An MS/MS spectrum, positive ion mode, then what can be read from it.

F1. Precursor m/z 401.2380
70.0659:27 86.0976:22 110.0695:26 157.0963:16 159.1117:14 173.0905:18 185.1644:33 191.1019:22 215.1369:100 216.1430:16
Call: Tentative composition C18H33N4O6+. Estimated probability 0.56. tR 1.4 min.
Peak formulas, by exact mass: 215.1369: C10H19N2O3+; 191.1019: C7H15N2O4+; 185.1644: C10H21N2O+; 173.0905: C7H13N2O3+; 159.1117: C7H15N2O2+; 157.0963: C7H13N2O2+; 70.0659: C4H8N+
Possible structures for C18H32N4O6 [M+H]+ (probability): CC(C)C(NC(=O)C1CCCN1C(=O)C(NC(=O)C(N)CO)C(C)C)C(=O)O (in silico) (0.07); CC(C)C(N)C(=O)NC(CO)C(=O)N1CCCC1C(=O)NC(C(=O)O)C(C)C (in silico) (0.04); none of these (0.89)

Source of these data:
Source: Mus musculus
MS platform: impact
Method: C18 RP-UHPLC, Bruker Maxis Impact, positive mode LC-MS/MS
